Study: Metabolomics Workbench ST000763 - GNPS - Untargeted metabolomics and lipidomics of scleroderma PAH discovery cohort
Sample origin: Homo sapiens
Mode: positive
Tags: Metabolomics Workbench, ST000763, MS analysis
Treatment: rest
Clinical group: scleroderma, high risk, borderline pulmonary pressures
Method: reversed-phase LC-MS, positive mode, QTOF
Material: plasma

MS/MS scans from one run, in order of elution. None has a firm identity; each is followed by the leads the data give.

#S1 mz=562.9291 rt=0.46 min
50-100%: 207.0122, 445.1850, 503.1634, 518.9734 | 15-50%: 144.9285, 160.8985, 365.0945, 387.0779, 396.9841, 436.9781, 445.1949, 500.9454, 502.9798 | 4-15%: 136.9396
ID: Likely inorganic or metal-containing ion. A better scan would help confirm this.

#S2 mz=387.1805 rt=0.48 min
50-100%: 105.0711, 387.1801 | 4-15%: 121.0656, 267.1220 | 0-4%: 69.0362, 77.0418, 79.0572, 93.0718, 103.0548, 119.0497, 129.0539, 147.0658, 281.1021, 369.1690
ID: Likely formula C22H26O6 ([M+H]+, ion C22H27O6+).

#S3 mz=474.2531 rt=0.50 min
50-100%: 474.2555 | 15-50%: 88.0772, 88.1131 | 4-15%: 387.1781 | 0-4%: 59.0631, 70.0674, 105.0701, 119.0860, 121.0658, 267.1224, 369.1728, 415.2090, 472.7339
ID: Small ions: 119.0860 C9H11+, 105.0701 C8H9+, 88.1131 C5H14N+. No formula scored well. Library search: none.

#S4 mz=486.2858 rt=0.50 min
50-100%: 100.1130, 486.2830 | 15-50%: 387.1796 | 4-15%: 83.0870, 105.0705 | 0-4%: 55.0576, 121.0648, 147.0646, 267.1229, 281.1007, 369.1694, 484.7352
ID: Small ions: 105.0705 C8H9+, 100.1130 C6H14N+. Formula candidates: C28H40NO6+ (79% of fragment height). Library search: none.

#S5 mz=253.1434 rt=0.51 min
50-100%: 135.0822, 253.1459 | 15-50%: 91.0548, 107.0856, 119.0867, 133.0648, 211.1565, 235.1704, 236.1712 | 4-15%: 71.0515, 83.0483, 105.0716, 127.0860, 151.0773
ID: Mass differences fit C6H10O4 to 107.0856. Small ions: 107.0856 C8H11+, 91.0548 C7H7+. Often a marker: 91.0548 (benzyl or tropylium); isomers are possible. No formula scored well. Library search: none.

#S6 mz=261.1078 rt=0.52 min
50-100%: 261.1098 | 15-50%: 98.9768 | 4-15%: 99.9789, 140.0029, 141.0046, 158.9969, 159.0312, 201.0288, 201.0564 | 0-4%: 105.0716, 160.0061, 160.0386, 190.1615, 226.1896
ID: Best ion formula, uncertain: C13H18NaO4+. Another ion of the same compound would help confirm this.

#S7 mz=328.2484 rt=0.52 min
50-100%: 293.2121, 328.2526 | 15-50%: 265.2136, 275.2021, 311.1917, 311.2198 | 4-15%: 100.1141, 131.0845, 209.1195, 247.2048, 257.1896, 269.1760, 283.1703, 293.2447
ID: Mass differences fit H2O + NH3 to 293.2121, C3H9N to 269.1760. Formula candidates: C18H34NO4+ (49% of fragment height). Assuming C18H34NO4+: peaks explained: 311.2198 C18H31O4+, 293.2121 C18H29O3+, 275.2021 C18H27O2+, 269.1760 C15H25O4+, 257.1896 C18H25O+, 247.2048 C17H27O+, 131.0845 C10H11+. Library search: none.

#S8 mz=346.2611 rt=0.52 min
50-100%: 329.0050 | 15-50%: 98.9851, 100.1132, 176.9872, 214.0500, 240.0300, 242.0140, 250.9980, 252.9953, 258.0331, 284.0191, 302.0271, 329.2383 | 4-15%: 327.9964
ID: No formula scored well. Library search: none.

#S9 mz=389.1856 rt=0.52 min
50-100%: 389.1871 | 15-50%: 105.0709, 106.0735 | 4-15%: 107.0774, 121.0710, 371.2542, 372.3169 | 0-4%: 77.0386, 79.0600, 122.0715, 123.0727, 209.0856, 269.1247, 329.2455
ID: Small ions: 105.0709 C8H9+, 77.0386 C6H5+. No formula scored well. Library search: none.

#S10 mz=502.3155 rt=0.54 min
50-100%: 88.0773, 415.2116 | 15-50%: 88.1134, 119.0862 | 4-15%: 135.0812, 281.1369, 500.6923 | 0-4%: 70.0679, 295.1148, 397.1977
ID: Small ions: 135.0812 C9H11O+, 119.0862 C9H11+. No formula scored well. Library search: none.

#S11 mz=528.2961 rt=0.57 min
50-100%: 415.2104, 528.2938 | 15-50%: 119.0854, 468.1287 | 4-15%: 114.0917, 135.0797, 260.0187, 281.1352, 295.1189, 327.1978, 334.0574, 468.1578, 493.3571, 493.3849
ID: Small ions: 119.0854 C9H11+, 114.0917 C6H12NO+. No formula scored well. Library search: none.

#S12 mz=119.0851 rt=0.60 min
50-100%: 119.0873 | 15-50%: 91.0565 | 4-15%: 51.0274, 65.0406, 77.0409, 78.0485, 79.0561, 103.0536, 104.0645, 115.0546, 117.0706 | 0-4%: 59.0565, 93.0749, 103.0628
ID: Small ions: 117.0706 C9H9+, 103.0536 C8H7+. No formula scored well. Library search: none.

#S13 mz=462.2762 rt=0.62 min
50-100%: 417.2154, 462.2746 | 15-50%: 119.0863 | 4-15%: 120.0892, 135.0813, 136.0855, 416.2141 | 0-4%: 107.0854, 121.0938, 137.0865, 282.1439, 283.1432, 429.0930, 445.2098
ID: Small ions: 135.0813 C9H11O+, 119.0863 C9H11+. No formula scored well. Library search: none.

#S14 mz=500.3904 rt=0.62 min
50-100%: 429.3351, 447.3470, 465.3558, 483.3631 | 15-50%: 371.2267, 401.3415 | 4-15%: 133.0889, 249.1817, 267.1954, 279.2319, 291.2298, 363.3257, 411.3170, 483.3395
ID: Mass differences fit NH3 to 483.3631, H2O + NH3 to 465.3558. Formula candidates: C26H55NNaO6+ (76% of fragment height). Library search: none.

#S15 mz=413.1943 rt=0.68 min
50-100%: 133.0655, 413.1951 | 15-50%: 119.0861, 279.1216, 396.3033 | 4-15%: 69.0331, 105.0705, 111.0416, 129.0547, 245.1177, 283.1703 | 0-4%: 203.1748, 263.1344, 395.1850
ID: Likely formula C24H28O6 ([M+H]+, ion C24H29O6+).
Peak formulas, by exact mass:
  69.0331 C4H5O+
  105.0705 C8H9+
  119.0861 C9H11+
  129.0547 C6H9O3+
  133.0655 C9H9O+
  245.1177 C15H17O3+
  279.1216 C15H19O5+
  283.1703 C19H23O2+
  395.1850 C24H27O5+ loss of H2O
  413.1951 C24H29O6+ (precursor)

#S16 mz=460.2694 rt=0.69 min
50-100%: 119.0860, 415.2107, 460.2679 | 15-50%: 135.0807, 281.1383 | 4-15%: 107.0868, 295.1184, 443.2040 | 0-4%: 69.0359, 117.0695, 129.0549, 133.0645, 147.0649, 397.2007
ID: Best ion formula, uncertain: C26H38NO6+.
Peak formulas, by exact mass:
  119.0860 C9H11+
  135.0807 C9H11O+
  281.1383 C15H21O5+
  295.1184 C15H19O6+
  415.2107 C24H31O6+ loss of C2H7N
  460.2679 C26H38NO6+ (precursor)

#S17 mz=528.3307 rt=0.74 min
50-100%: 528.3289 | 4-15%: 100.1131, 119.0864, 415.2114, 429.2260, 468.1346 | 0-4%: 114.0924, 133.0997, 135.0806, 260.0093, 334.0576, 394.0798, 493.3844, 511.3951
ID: Small ions: 119.0864 C9H11+, 100.1131 C6H14N+. No formula scored well. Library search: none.

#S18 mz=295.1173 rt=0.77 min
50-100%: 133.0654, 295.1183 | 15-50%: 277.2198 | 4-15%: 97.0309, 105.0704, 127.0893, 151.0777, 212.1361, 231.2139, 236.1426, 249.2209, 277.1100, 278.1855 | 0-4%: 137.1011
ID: Best ion formula, uncertain: C15H19O6+. A better scan would help confirm this.
Peak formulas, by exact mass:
  105.0704 C8H9+
  133.0654 C9H9O+
  295.1183 C15H19O6+ (precursor)

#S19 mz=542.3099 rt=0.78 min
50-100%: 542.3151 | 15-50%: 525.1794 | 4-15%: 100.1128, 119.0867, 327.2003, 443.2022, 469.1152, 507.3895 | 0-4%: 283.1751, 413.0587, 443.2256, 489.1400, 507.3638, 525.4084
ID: Small ions: 100.1128 C6H14N+. No formula scored well. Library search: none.

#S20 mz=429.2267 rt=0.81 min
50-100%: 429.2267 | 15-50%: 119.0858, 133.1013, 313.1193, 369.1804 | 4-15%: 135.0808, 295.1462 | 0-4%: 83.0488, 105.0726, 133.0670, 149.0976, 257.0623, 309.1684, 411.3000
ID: Small ions: 135.0808 C9H11O+, 133.1013 C10H13+, 119.0858 C9H11+. No formula scored well. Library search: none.

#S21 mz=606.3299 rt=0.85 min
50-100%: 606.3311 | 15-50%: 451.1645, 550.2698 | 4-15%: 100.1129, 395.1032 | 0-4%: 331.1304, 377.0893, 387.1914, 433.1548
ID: Mass differences fit C4H8 to 550.2698. Small ions: 100.1129 C6H14N+. Formula candidates: C29H52NO10S+ (100% of fragment height). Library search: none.

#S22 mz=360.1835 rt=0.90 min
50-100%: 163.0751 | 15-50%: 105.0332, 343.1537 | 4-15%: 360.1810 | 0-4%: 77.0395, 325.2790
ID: Formula candidates: C17H30NO5S+ (73% of fragment height); C20H27ClN3O+ (73% of fragment height). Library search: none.

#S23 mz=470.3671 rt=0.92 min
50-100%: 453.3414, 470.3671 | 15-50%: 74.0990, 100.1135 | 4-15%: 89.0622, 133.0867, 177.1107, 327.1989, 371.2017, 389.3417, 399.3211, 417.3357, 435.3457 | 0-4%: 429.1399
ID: Best ion formula, uncertain: C23H52NO8+. A better scan would help confirm this.

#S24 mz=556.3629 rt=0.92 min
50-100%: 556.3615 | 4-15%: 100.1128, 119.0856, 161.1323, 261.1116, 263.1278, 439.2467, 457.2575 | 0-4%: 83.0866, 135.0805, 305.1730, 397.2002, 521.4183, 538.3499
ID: Formula candidates: C33H50NO6+ (85% of fragment height); C26H55NO9P+ (88% of fragment height). Assuming C33H50NO6+: peaks explained: 538.3499 C33H48NO5+, 457.2575 C27H37O6+, 439.2467 C27H35O5+, 397.2002 C24H29O5+, 305.1730 C18H25O4+, 263.1278 C15H19O4+, 261.1116 C15H17O4+, 161.1323 C12H17+, 135.0805 C9H11O+, 119.0856 C9H11+, 100.1128 C6H14N+. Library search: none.

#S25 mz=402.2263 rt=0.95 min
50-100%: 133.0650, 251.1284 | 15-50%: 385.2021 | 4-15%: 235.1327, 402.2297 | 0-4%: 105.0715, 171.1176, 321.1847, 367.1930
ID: Best ion formula, uncertain: C23H32NO5+.
Peak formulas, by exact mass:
  133.0650 C9H9O+
  235.1327 C14H19O3+
  251.1284 C14H19O4+
  385.2021 C23H29O5+ loss of NH3
  402.2297 C23H32NO5+ (precursor)

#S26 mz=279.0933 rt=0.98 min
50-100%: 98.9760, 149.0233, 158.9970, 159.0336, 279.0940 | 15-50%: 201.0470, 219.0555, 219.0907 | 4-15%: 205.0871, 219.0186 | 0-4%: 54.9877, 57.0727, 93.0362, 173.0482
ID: The ion is C18H16OP+. Much of the strong signal is not assigned to this ion.

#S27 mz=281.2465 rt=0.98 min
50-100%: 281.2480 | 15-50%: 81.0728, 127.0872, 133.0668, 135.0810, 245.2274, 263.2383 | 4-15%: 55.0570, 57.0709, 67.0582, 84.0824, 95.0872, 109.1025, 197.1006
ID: Small ions: 57.0709 C4H9+. No formula scored well. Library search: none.

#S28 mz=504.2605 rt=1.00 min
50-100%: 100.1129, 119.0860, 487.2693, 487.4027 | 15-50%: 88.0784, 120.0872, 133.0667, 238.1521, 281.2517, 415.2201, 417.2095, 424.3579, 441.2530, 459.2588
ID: Small ions: 119.0860 C9H11+, 100.1129 C6H14N+. No formula scored well. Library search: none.

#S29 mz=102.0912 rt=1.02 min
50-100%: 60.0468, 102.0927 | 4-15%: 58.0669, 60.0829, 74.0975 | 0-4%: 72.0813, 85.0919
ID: Best ion formula, uncertain: C5H12NO+.
